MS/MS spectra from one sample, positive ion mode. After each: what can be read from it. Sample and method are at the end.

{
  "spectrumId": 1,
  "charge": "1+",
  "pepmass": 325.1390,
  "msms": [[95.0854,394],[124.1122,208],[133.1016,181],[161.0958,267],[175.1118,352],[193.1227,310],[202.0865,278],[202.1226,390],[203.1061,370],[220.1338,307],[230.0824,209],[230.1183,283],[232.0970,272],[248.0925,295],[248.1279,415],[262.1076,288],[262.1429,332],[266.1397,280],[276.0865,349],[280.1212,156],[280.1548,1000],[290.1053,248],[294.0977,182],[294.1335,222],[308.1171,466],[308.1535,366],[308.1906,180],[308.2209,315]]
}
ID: Reads as metal adduct ion. Confidence 0.56. Retention 5.4 min.

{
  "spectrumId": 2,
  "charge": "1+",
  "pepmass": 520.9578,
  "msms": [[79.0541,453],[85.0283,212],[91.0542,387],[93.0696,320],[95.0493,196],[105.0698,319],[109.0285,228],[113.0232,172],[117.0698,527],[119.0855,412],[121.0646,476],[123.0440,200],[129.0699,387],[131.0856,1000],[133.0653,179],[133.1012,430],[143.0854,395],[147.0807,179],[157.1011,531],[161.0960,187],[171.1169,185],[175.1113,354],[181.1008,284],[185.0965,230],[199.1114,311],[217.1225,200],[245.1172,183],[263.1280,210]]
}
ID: Fragments with one fitting formula: 171.1169 C13H15+, 157.1011 C12H13+, 143.0854 C11H11+, 133.1012 C10H13+, 131.0856 C10H11+, 129.0699 C10H9+, 123.0440 C7H7O2+, 121.0646 C8H9O+, 119.0855 C9H11+, 117.0698 C9H9+, 113.0232 C5H5O3+, 109.0285 C6H5O2+, 105.0698 C8H9+, 95.0493 C6H7O+, 93.0696 C7H9+, 91.0542 C7H7+, 85.0283 C4H5O2+, 79.0541 C6H7+. Often a marker: 91.0542 (benzyl or tropylium); isomers are possible. No formula scored well. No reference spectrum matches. Retention 7.6 min.

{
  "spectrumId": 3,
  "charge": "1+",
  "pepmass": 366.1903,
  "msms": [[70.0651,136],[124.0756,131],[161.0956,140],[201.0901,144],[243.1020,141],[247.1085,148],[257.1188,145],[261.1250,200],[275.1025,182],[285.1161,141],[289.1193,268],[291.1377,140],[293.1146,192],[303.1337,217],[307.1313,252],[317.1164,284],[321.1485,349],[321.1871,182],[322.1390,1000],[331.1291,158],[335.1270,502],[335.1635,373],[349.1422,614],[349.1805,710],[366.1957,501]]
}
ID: Fragments with one fitting formula: 124.0756 C7H10NO+, 70.0651 C4H8N+. No formula scored well. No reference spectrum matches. Retention 4.9 min.

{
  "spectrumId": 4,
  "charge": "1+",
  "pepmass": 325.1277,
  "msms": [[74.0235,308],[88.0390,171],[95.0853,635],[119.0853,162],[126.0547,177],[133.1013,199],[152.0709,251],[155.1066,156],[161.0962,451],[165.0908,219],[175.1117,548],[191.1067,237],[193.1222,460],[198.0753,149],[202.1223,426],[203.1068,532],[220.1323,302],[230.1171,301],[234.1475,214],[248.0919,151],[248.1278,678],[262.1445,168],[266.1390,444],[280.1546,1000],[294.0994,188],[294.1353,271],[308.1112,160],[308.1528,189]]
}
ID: Ion formula probably C16H21O7+. The call may need more than this one scan. Retention 6.0 min.

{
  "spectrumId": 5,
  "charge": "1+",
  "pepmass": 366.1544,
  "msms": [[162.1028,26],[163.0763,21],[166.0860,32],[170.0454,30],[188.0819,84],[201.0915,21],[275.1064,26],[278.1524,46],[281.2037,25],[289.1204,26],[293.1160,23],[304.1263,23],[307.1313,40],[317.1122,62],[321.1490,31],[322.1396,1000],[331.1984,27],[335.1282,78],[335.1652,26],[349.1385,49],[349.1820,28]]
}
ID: Likely formula C18H20O7 ([M+NH4]+, ion C18H24NO7+). Retention 6.1 min.

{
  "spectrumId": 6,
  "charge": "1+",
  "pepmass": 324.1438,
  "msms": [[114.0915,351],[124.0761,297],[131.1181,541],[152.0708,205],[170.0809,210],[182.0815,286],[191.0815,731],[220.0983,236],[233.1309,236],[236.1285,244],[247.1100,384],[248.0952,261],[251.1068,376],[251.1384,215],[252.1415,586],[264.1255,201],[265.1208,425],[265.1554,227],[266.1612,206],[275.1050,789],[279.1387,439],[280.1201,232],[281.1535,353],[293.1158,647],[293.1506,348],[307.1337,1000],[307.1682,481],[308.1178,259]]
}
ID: Ion formula probably C16H22NO6+. The call may need more than this one scan. Some main peaks are unassigned, so the spectrum may be mixed. Retention 4.6 min.

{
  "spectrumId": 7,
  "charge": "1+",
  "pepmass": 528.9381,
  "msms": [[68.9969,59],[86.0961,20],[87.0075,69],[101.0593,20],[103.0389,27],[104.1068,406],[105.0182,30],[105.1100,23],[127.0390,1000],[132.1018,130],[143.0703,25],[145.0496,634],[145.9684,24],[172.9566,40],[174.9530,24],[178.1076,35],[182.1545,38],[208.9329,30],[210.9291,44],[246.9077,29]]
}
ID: Fragments with one fitting formula: 145.0496 C6H9O4+, 132.1018 C6H14NO2+, 127.0390 C6H7O3+, 104.1068 C5H14NO+, 87.0075 C3H3O3+. Often a marker: 104.1068 (choline); isomers are possible. No formula scored well. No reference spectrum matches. Retention 10.3 min.

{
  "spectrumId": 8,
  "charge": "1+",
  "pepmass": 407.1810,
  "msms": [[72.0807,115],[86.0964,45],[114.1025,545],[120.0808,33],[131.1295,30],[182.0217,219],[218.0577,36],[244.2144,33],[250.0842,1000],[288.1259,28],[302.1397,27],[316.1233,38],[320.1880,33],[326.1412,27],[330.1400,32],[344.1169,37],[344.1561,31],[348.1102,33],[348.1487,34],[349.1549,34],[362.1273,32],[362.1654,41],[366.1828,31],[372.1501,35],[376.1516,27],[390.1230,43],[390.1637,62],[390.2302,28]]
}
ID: Fragments with one fitting formula: 114.1025 C5H12N3+, 72.0807 C4H10N+. No formula scored well. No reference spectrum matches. Retention 4.9 min.

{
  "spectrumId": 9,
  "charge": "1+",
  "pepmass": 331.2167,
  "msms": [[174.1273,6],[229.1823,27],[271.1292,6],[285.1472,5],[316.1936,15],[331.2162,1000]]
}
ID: Tentatively Leucomalachite green, CN(C)c1ccc(C(c2ccccc2)c2ccc(N(C)C)cc2)cc1 (C23H26N2, [M+H]+). Confidence 0.69. Retention 9.0 min.
Chance of each structure for C23H26N2 [M+H]+: Leucomalachite green, CN(C)c1ccc(C(c2ccccc2)c2ccc(N(C)C)cc2)cc1: 69%; none of these: 31%
Fragment ions: 331.2162 C23H27N2+ (precursor); 316.1936 C22H24N2+•; 229.1823 C16H23N+•; 174.1273 C12H16N+

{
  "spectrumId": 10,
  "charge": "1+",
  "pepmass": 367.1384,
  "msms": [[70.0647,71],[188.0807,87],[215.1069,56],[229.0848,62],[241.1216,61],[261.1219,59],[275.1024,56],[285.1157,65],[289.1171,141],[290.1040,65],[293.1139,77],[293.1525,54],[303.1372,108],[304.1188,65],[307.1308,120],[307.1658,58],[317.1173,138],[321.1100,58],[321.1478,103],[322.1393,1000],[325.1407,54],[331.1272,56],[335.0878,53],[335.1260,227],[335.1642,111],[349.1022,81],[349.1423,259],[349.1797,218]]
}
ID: Ion formula probably C18H23O8+. The call may need more than this one scan. Retention 5.1 min.

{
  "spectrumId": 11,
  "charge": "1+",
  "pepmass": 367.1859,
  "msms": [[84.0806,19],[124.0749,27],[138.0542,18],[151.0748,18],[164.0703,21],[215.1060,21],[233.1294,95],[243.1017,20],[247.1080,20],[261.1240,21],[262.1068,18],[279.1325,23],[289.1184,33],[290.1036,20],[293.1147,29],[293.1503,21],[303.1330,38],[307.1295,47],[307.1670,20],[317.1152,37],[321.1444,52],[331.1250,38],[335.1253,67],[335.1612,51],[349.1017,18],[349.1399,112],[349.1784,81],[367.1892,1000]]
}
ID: Precursor loses C2H6O to 321.1444. Fragments with one fitting formula: 84.0806 C5H10N+. Often a marker: 84.0806 (lysine or pipecolate immonium); isomers are possible. No formula scored well. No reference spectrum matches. Retention 4.4 min.

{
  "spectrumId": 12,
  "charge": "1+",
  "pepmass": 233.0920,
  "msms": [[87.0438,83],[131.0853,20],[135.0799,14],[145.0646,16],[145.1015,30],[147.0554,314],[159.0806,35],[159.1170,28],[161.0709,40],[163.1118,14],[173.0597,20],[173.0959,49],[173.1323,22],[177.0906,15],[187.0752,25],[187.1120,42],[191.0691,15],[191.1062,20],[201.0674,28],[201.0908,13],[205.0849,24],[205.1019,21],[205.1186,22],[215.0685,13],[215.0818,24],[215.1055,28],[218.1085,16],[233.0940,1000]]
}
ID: Candidate ion formulas, none certain: C12H13N2O3+ (score 0.91, explains 59%). Top candidate: [M+H]+ of C12H12N2O3. Under C12H13N2O3+: peaks explained: 215.0818 C12H11N2O2+, 177.0906 C11H13O2+, 173.0597 C11H9O2+, 161.0709 C9H9N2O+, 159.0806 C11H11O+, 147.0554 C8H7N2O+, 145.1015 C11H13+, 145.0646 C10H9O+, 135.0799 C9H11O+, 131.0853 C10H11+, 87.0438 C4H7O2+. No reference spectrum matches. Retention 7.8 min.

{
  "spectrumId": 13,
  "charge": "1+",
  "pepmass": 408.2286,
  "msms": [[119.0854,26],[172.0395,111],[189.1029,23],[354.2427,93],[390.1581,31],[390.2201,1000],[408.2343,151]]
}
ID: Ion formula probably C23H35ClNO3+. Confidence 0.57. Retention 7.9 min.
Chance of each structure for C23H34ClNO3 [M+H]+: CCCCCC(O)c1ccc(N2CCC(Cl)C2CC=CCCCC(=O)O)cc1: 36%; Pinnarine, CC1=CCC2CCCC3(CCCC3C(C)C=CC(O)C=C(Cl)CCOC1=O)N2: 11%; none of these: 53%
Fragment ions: 408.2343 C23H35ClNO3+ (precursor); 390.2201 C23H33ClNO2+ (H2O lost); 354.2427 C23H32NO2+ (H3ClO lost); 172.0395 C10H6NO2+

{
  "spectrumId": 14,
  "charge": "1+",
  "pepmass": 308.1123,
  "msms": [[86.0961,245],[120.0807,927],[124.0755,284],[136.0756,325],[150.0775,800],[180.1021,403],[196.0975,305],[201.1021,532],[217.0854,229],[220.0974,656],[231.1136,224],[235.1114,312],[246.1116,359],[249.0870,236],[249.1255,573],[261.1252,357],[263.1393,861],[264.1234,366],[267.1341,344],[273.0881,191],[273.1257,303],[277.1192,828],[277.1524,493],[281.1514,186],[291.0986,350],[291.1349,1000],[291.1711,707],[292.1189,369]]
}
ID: Precursor loses CO2 to 264.1234. Fragments with one fitting formula: 150.0775 C6H8N5+, 136.0756 C8H10NO+, 124.0755 C7H10NO+, 120.0807 C8H10N+, 86.0961 C5H12N+. Often a marker: 136.0756 (tyrosine immonium), 120.0807 (phenylalanine immonium), 86.0961 (leucine or isoleucine immonium); isomers are possible. No formula scored well. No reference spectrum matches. Retention 4.8 min.

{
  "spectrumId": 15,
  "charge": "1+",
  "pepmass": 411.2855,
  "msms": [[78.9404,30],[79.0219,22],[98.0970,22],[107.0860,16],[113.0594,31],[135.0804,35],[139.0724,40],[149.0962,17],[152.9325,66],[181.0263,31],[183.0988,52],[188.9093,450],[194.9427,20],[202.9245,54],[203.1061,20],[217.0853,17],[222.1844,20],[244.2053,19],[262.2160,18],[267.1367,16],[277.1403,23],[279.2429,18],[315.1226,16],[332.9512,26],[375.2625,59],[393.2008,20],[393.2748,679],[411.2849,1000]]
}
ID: Likely formula C22H38N2O5 ([M+H]+, ion C22H39N2O5+). A better scan would help confirm this. Confidence 0.82. Retention 8.9 min.
Fragment ions: 411.2849 C22H39N2O5+ (precursor); 393.2748 C22H37N2O4+ (H2O lost); 135.0804 C9H11O+; 113.0594 C6H9O2+

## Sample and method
Source given for the study: environmental samples
Instrument: Q Exactive
Preparation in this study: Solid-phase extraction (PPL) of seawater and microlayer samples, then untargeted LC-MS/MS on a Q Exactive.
Material: total organic matter
Setting: seaspray mesocosm
Extract: solid-phase extraction (PPL)
Study: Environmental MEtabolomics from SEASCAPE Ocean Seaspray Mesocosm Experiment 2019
